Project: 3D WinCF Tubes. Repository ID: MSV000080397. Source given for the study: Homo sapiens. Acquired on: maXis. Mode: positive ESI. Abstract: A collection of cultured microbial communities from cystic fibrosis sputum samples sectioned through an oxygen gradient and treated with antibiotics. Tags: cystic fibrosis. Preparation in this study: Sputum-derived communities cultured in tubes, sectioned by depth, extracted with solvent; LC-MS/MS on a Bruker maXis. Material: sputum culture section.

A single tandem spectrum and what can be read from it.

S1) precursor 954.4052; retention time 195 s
strong (>30%): 508.237
medium (5-30%): 954.405 [precursor] 509.240 771.318 510.239 936.397 [C40H58N9O17+ (H2O lost)] 702.291 789.328 189.088 343.158 447.174 454.191 511.239 300.121 703.300 429.170 684.285 392.212
Annotation?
Best ion formula, uncertain: C40H60N9O18+. Confidence 0.56.
